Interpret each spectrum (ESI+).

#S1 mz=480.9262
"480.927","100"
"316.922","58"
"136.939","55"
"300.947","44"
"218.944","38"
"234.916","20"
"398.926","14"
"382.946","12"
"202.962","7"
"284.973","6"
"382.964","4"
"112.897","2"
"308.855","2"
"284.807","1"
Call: Likely inorganic or metal-containing ion. Observed at 0.4 min.

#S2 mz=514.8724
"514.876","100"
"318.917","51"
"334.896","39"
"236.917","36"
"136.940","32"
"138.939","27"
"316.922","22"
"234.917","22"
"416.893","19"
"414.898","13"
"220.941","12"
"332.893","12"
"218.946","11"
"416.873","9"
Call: Likely inorganic or metal-containing ion. Observed at 0.4 min.

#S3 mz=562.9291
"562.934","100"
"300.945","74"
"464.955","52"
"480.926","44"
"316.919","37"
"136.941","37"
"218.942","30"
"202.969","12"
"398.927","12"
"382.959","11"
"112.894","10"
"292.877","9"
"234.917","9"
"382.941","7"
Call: Likely inorganic or metal-containing ion. Observed at 0.4 min.

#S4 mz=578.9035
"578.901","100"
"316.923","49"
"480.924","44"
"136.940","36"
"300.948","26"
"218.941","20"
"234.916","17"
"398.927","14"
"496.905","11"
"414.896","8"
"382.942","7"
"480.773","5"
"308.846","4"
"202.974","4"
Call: Likely inorganic or metal-containing ion. Observed at 0.4 min.

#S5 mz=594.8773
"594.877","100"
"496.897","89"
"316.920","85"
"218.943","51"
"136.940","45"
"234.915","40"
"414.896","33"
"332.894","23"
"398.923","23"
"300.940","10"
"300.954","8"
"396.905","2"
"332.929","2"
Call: Likely inorganic or metal-containing ion. Observed at 0.4 min.

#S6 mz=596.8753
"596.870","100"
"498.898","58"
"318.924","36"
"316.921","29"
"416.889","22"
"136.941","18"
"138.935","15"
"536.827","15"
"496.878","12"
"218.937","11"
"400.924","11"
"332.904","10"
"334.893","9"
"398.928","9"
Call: Likely inorganic or metal-containing ion. A better scan would help confirm this. Observed at 0.4 min.

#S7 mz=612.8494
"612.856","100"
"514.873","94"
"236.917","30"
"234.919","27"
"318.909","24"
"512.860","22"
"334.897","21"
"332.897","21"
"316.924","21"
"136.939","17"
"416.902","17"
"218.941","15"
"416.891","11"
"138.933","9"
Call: Likely inorganic or metal-containing ion. Observed at 0.4 min.

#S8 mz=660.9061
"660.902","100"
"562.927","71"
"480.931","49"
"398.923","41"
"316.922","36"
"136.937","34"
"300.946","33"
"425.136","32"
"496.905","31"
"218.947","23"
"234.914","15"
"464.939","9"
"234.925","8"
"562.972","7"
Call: Likely inorganic or metal-containing ion. Observed at 0.4 min.

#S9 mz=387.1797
"387.181","100" C22H27O6+ precursor
"105.070","62" C8H9+
"79.055","4" C6H7+
"121.066","4" C8H9O+
"281.102","4" C14H17O6+ (C8H10 lost)
"103.055","3" C8H7+
"232.086","2"
"129.053","2"
"121.076","2"
"162.904","2"
"324.206","2"
"136.932","2"
"119.051","1"
Call: C22H27O6+; most likely C22H26O6 as [M+H]+. No structure assigned. Observed at 0.4 min.
Ranked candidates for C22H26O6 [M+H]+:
- Cc1ccc(C2OC3COC(c4ccc(C)cc4)OC3C(C(O)CO)O2)cc1 51%
- Cc1ccc(C2OCC(C3OC(c4ccc(C)cc4)OC3C(O)CO)O2)cc1 5%
- Cc1ccc(C2OCC(C(O)C(O)C3COC(c4ccc(C)cc4)O3)O2)cc1 4%
- not listed 40%

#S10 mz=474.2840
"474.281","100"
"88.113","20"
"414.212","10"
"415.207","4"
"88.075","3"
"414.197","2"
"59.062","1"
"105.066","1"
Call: Small ions: 88.113 C5H14N+, 88.075 C4H10NO+. Observed at 0.5 min.

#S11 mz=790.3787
"414.215","100" C20H32NO8+
"415.217","80" C17H35O11+
"387.182","30" C22H27O6+
"404.206","18" C22H30NO6+
"105.070","2"
Call: C44H56NO12+; most likely C22H26O6 as [2M+NH4]+. No structure assigned. This ion alone may not settle the call. Observed at 0.5 min.

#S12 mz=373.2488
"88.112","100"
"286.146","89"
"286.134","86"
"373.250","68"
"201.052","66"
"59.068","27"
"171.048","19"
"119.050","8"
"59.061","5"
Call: Small ions: 88.112 C5H14N+, 59.061 C2H7N2+. Observed at 0.6 min.

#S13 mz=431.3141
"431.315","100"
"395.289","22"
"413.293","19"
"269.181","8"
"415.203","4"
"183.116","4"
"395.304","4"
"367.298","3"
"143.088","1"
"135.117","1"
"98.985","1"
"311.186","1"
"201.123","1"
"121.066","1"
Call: Tentative composition C27H43O4+. A better scan would help confirm this. Observed at 0.7 min.

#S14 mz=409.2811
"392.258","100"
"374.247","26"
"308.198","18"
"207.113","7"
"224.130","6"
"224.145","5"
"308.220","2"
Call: Tentative composition C21H37N4O4+. This ion alone may not settle the call. Observed at 0.8 min.

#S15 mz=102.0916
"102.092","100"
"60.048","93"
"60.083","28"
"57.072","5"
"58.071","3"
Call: Tentative composition C5H12NO+. Observed at 0.9 min.

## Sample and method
Run type: pooled QC
Method: QTOF positive mode
Study: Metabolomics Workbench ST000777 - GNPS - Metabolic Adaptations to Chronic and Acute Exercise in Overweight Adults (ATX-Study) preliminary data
Tags: Metabolomics Workbench, ST000777, MS analysis
